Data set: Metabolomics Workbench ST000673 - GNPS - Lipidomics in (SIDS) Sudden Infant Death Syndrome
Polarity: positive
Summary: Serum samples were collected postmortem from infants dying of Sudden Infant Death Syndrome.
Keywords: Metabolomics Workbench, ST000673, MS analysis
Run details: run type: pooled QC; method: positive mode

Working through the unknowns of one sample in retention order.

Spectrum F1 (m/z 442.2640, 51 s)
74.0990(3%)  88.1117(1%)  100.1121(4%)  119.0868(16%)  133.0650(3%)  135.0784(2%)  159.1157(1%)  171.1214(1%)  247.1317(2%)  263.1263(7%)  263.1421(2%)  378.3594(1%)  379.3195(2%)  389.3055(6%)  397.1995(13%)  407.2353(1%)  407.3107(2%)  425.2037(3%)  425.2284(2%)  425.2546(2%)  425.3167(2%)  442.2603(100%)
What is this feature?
By mass alone: 100.1121 C6H14N+, 88.1117 C5H14N+.

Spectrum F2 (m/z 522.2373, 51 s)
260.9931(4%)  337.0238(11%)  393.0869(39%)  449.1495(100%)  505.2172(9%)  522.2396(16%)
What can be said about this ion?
Ranked ion formulas (unconfirmed): C23H40NO10S+ (90% of fragment height).

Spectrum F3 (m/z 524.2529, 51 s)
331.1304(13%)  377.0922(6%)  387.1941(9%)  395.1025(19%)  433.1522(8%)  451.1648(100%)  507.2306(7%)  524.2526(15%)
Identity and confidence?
Ranked ion formulas (unconfirmed): C32H34N3O4+ (78% of fragment height).

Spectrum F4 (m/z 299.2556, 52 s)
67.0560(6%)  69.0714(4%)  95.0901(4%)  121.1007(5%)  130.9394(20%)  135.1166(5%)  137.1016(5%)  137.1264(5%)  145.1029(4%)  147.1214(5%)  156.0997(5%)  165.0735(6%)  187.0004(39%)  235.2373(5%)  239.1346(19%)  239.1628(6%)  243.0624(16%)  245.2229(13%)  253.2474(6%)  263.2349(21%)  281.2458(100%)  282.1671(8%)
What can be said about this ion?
Precursor loses H2O to 281.2458, 2 H2O to 263.2349.

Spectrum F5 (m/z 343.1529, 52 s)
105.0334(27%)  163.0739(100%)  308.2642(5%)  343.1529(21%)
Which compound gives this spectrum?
Ion formula C20H23O5+; adduct and structure open. A better scan would help confirm this.

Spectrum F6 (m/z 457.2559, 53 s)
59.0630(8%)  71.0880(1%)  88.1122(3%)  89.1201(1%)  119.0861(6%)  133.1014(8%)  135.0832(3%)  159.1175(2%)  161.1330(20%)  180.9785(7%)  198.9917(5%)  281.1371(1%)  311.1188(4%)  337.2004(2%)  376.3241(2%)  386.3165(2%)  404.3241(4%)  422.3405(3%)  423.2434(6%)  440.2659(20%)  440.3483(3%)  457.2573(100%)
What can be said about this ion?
By mass alone: 161.1330 C12H17+, 159.1175 C12H15+, 133.1014 C10H13+, 119.0861 C9H11+, 88.1122 C5H14N+.

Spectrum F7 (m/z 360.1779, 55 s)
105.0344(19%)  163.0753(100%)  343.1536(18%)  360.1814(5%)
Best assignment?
Fragment formulas: 343.1536 C20H23O5+, 163.0753 C10H11O2+, 105.0344 C7H5O+. Tentatively Di(propylene glycol) dibenzoate, CC(COCC(C)OC(=O)c1ccccc1)OC(=O)c1ccccc1 or a related isomer (C20H22O5, [M+NH4]+). Confidence 0.58.
Candidates for C20H22O5 [M+NH4]+, with the chance of each: Di(propylene glycol) dibenzoate, CC(COCC(C)OC(=O)c1ccccc1)OC(=O)c1ccccc1 0.40 | 3-(3-benzoyloxypropoxy)propyl benzoate, O=C(OCCCOCCCOC(=O)c1ccccc1)c1ccccc1 0.08 | 2-(2-benzoyloxypropoxy)propyl benzoate, CC(COC(=O)c1ccccc1)OCC(C)OC(=O)c1ccccc1 0.04 | 2-(1-benzoyloxypropan-2-yloxy)propyl benzoate, CC(COC(=O)c1ccccc1)OC(C)COC(=O)c1ccccc1 0.03 | not listed 0.45

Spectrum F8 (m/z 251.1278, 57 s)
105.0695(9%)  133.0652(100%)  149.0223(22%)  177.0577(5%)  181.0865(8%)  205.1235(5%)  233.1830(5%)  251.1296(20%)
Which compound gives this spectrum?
Ion C14H19O4+, likely [M+H]+ of C14H18O4; structure open. A better scan would help confirm this. Confidence 0.83.
Candidates for C14H18O4 [M+H]+, with the chance of each: Diisopropyl phthalate, CC(C)OC(=O)c1ccccc1C(=O)OC(C)C 0.08 | Dipropyl phthalate, CCCOC(=O)c1ccccc1C(=O)OCCC 0.08 | not listed 0.84

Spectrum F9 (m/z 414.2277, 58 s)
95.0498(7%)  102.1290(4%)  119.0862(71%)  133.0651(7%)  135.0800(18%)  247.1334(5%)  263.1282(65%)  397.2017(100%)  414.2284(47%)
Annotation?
Ion C24H32NO5+, likely [M+NH4]+ of C24H28O5; structure open. Confidence 0.88.

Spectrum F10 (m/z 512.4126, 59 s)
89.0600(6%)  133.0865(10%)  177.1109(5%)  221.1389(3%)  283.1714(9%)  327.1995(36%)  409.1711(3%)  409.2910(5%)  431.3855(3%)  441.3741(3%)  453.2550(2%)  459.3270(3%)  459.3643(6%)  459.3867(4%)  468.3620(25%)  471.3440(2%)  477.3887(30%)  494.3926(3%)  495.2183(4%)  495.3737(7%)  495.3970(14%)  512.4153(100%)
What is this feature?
Best ion formula, uncertain: C26H58NO8+. A better scan would help confirm this.

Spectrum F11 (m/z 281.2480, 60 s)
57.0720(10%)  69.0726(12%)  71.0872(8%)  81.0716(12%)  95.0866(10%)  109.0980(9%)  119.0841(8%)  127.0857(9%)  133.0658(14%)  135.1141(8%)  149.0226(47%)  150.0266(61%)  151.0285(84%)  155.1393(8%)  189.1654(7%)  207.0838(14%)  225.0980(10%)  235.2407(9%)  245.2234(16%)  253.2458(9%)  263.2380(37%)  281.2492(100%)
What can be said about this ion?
Ion formula C18H33O2+; adduct and structure open. A better scan would help confirm this.

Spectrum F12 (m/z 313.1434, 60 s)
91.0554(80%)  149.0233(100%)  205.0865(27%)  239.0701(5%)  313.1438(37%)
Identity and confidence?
[M+H]+ of C19H20O4; probably Benzyl butyl phthalate, CCCCOC(=O)c1ccccc1C(=O)OCc1ccccc1 or a near isomer. Confidence 0.81.
Candidates for C19H20O4 [M+H]+, with the chance of each: Benzyl butyl phthalate, CCCCOC(=O)c1ccccc1C(=O)OCc1ccccc1 0.45 | not listed 0.55

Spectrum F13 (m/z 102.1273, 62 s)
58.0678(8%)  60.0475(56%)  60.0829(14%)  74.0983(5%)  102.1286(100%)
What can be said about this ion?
Best ion formula, uncertain: C6H16N+.

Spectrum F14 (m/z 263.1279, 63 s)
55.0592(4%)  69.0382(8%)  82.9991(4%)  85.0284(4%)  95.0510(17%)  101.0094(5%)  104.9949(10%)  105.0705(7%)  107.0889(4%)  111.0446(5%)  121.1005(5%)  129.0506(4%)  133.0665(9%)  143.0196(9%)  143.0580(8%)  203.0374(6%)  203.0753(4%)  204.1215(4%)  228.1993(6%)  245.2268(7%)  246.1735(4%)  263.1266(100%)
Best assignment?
Best ion formula, uncertain: C15H19O4+. A better scan would help confirm this.

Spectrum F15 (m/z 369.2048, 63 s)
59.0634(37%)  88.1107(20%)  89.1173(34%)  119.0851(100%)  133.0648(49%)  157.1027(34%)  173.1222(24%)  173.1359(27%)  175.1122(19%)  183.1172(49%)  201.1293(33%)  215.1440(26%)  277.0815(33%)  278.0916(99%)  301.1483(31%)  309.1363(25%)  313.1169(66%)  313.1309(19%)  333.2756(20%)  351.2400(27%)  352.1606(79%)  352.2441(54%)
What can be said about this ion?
By mass alone: 119.0851 C9H11+.

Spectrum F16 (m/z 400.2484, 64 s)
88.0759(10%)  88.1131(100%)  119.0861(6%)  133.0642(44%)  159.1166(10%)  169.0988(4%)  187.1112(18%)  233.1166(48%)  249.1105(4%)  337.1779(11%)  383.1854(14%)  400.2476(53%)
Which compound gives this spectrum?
By mass alone: 159.1166 C12H15+, 119.0861 C9H11+, 88.0759 C4H10NO+.

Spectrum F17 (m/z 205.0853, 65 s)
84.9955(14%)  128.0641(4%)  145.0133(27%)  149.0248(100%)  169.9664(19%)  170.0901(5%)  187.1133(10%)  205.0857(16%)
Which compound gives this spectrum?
Ion formula C12H13O3+; adduct and structure open. A better scan would help confirm this.

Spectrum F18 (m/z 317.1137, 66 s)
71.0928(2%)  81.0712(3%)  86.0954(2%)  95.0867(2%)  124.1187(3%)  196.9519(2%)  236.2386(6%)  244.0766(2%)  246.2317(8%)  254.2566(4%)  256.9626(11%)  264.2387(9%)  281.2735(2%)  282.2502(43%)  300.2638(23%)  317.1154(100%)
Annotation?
Best ion formula, uncertain: C16H22KO4+. This ion alone may not settle the call.

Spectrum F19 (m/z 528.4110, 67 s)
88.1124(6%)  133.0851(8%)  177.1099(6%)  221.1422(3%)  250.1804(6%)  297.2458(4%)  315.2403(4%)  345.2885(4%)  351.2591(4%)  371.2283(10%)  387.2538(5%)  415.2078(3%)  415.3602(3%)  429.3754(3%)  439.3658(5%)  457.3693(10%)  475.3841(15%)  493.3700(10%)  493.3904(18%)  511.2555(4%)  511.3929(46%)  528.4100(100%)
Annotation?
Best ion formula, uncertain: C26H58NO9+. The call may need more than this one scan.

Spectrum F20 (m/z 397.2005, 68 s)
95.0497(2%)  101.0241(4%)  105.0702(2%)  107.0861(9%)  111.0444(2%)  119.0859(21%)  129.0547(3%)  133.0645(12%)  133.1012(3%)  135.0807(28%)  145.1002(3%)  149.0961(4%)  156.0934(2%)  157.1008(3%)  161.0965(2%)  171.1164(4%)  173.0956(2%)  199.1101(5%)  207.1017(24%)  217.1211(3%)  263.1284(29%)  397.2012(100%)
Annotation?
Best ion formula, uncertain: C24H29O5+. Confidence 0.58.
Candidates for C24H30O6 [M+H-H2O]+, with the chance of each: Dimethyldibenzylidene sorbitol, Cc1ccc(C2OC3COC(c4ccc(C)c(C)c4)OC3C(C(O)CO)O2)cc1C 0.10 | Cc1cc(C)cc(C2OC3COC(c4cc(C)cc(C)c4)OC3C(C(O)CO)O2)c1 0.03 | not listed 0.87

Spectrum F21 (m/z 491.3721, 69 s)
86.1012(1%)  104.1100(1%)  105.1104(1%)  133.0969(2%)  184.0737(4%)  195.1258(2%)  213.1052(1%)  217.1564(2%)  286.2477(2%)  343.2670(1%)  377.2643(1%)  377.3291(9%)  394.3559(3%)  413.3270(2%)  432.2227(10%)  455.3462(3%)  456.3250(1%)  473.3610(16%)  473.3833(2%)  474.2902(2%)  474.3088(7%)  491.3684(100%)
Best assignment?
Precursor loses H2O to 473.3610, C6H6 to 413.3270. By mass alone: 133.0969 C5H13N2O2+.

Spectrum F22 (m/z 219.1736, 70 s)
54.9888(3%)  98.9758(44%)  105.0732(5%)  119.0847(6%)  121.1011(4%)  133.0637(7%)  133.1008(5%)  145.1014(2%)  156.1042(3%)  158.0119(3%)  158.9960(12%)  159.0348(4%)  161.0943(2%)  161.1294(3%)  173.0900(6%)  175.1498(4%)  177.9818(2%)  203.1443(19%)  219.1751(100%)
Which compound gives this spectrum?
Ion formula C15H23O+; adduct and structure open. May be an in-source fragment.
